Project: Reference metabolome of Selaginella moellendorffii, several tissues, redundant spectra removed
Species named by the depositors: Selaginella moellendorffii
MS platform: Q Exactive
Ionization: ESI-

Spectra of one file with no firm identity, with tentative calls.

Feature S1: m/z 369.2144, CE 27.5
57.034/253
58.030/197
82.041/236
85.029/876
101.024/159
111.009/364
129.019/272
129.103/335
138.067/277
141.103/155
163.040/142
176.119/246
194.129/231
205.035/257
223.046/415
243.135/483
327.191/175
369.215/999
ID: Low-mass fragments fit 138.067 C6H8N3O-, 129.103 C6H13N2O-, 111.009 C5H3O3-, 85.029 C4H5O2-, 57.034 C3H5O-. No confident formula. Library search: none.

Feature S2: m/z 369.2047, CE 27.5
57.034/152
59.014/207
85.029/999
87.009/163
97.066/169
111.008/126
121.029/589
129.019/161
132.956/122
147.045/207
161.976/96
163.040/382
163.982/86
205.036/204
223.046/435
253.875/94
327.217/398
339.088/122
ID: Low-mass fragments fit 129.019 C5H5O4-, 97.066 C6H9O-, 87.009 C3H3O3-, 85.029 C4H5O2-, 59.014 C2H3O2-. No confident formula. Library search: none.

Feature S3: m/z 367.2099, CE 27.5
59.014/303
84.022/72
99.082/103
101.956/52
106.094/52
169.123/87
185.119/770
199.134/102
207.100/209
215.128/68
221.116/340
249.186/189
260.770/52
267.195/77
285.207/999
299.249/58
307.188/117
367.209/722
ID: Low-mass fragments fit 99.082 C6H11O-, 59.014 C2H3O2-. No confident formula. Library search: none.

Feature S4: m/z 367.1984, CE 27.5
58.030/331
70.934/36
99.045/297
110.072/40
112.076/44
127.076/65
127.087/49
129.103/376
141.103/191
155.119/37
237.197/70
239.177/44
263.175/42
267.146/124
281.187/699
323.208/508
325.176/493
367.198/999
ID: Mass differences fit CO2 to 323.208. Low-mass fragments fit 155.119 C8H15N2O-, 141.103 C7H13N2O-, 129.103 C6H13N2O-, 99.045 C5H7O2-, 58.030 C2H4NO-. No confident formula. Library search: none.

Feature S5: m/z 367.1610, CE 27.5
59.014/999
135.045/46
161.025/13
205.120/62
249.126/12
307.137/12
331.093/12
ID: Main product ions: 135.045 C8H7O2-, 59.014 C2H3O2-. Best ion formula, uncertain: C15H27O10-.

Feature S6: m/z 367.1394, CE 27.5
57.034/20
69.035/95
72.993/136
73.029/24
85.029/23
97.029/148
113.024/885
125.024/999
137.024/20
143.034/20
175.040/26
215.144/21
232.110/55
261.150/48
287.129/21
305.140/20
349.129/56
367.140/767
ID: Peaks explained: 125.024 C6H5O3-, 113.024 C5H5O3-, 97.029 C5H5O2-. Best ion formula, uncertain: C18H23O8-.

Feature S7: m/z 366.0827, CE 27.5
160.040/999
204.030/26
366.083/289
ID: C16H16NO9-; most likely C16H17NO9 as [M-H]-. No structure assigned.
Candidates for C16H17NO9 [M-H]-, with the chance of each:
  0.35 Xanthurenate-8-O-glucoside, O=C(O)c1cc(O)c2cccc(OC3OC(CO)C(O)C(O)C3O)c2n1
  0.16 Zeanoside B, O=C(O)c1cc(=O)[nH]c2c(OC3OC(CO)C(O)C(O)C3O)cccc12
  0.03 O=C(O)c1cc(OC2OC(CO)C(O)C(O)C2O)nc2c(O)cccc12 (in silico)
  0.46 something else

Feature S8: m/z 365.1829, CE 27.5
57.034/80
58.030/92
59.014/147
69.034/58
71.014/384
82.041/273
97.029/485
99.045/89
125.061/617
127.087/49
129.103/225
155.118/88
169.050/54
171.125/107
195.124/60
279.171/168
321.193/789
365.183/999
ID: Mass differences fit CO2 to 321.193. Low-mass fragments fit 129.103 C6H13N2O-, 125.061 C7H9O2-, 97.029 C5H5O2-, 82.041 C3H4N3-, 71.014 C3H3O2-. Candidate ion formulas, none certain: C17H25N4O5-, score 0.26. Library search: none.

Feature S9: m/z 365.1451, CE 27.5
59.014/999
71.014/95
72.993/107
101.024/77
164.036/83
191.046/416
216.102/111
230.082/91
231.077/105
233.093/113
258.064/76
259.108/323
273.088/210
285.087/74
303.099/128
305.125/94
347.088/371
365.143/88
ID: Main product ions: 72.993 C2HO3-, 59.014 C2H3O2-. C15H25O10-; most likely C15H26O10 as [M-H]-. No structure assigned. Much of the strong signal is not assigned to this ion.

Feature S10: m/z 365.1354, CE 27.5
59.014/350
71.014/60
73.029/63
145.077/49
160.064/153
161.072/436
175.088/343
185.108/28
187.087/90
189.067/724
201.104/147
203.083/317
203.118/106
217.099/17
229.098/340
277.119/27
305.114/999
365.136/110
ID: Mass differences fit C2H4O2 to 305.114, C6H10O5 to 203.083. Assigned ions: 305.114 C15H17N2O5-, 189.067 C10H9N2O2-. Best ion formula, uncertain: C17H21N2O7-.

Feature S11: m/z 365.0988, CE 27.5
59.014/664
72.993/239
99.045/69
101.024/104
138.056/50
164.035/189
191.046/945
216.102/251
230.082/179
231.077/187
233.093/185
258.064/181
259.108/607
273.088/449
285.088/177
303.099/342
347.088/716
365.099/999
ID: Mass differences fit H2O to 347.088. Main product ions: 347.088 C16H15N2O7-, 259.108 C14H15N2O3-, 191.046 C9H7N2O3-, 59.014 C2H3O2-. Best ion formula, uncertain: C16H17N2O8-.

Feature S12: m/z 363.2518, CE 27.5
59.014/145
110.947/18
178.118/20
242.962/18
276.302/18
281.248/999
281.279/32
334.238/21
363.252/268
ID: Low-mass fragments fit 59.014 C2H3O2-. Candidate ion formulas, none certain: C20H34F3O2-, score 0.09. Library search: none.

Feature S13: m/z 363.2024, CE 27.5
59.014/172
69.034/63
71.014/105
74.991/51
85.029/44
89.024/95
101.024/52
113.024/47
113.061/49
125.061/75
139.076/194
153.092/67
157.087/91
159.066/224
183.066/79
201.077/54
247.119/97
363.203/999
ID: Main product ions: 159.066 C7H11O4-, 139.076 C8H11O2-, 59.014 C2H3O2-. C17H31O8-; most likely C17H32O8 as [M-H]-. No structure assigned.

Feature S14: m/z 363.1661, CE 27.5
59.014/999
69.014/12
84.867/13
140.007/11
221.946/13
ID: C16H27O9-; most likely C16H28O9 as [M-H]-. No structure assigned.

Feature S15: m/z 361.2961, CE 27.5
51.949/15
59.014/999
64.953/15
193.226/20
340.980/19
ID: C20H41O5-; most likely C20H42O5 as [M-H]-. No structure assigned.
